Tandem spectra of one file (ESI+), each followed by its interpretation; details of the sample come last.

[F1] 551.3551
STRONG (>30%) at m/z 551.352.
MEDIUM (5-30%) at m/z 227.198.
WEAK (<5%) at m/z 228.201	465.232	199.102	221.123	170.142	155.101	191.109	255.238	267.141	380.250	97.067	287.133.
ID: Fragments with one fitting formula: 97.067 C6H9O+. Elutes at 6.4 min.

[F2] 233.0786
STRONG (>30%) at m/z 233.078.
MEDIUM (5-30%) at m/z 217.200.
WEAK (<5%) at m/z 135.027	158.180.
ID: Ion formula C11H14NaO4+; adduct and structure open. Another ion of the same compound would help confirm this. Elutes at 6.6 min.

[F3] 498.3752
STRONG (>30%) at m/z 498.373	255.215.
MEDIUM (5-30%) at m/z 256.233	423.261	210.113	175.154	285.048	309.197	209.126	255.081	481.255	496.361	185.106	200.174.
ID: Tentative composition C28H52NO6+. This scan alone may not settle the call. Elutes at 6.8 min.

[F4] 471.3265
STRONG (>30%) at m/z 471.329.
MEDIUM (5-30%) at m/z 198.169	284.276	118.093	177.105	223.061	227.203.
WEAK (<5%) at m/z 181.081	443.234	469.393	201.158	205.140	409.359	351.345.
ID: Tentative composition C24H48NaO7+. Another ion of the same compound would help confirm this. Elutes at 7.1 min.

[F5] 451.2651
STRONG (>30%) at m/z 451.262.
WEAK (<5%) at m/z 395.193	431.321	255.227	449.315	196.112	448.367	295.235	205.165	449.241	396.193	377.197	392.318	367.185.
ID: Tentative composition C23H40NaO7+. Another ion of the same compound would help confirm this. Elutes at 7.1 min.

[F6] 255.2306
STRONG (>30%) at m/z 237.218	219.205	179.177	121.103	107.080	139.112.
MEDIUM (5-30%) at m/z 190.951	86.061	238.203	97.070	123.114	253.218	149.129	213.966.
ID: Ion formula C16H31O2+; adduct and structure open. Much of the strong signal is not assigned to this ion. Elutes at 7.2 min.

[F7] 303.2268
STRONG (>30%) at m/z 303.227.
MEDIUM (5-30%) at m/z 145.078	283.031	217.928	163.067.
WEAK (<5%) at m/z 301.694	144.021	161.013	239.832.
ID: Ion formula C18H32NaO2+; adduct and structure open. Another ion of the same compound would help confirm this. Elutes at 7.3 min.

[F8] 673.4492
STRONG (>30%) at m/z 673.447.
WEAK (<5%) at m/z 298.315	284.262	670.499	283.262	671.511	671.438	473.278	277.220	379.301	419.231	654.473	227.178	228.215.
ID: Tentative composition C34H66NaO11+. Another ion of the same compound would help confirm this. Elutes at 7.8 min.

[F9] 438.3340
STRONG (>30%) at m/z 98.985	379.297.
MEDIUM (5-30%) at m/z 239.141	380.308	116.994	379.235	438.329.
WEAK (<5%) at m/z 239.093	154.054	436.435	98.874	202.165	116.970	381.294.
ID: Tentative composition C22H49NO5P+. Elutes at 7.8 min.
Fragment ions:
- m/z 379.297 C20H44O4P+ (C2H5NO lost)
- m/z 98.985 H4O4P+
Structure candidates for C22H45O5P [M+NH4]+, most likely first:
- didecoxyphosphoryl acetate, CCCCCCCCCCOP(=O)(OCCCCCCCCCC)OC(C)=O: 0.46
- other: 0.54

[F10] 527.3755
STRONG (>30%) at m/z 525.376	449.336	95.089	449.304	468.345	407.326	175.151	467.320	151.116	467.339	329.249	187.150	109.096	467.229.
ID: Ion formula C33H51O5+; adduct and structure open. This scan alone may not settle the call. Much of the strong signal is not assigned to this ion. Elutes at 8.0 min.

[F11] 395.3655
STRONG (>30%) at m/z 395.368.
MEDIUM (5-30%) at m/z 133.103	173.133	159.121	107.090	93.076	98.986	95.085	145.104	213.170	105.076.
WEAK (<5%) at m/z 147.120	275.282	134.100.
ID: Tentative composition C29H47+. This scan alone may not settle the call. Elutes at 8.4 min.

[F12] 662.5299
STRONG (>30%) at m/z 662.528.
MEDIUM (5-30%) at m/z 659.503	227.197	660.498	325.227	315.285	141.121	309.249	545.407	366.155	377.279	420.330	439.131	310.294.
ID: Unassigned. Elutes at 9.6 min.

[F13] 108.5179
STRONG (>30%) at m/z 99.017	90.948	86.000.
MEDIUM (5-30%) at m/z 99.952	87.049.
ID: Likely inorganic or metal-containing ion. This scan alone may not settle the call. Elutes at 10.0 min.

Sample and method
Sample origin: Homo sapiens
MS platform: maXis
Treatment: decomposition of donor body outdoors
Method: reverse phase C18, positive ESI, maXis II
Extract: 80% methanol
Material: skin swab
Clinical group: deceased
Data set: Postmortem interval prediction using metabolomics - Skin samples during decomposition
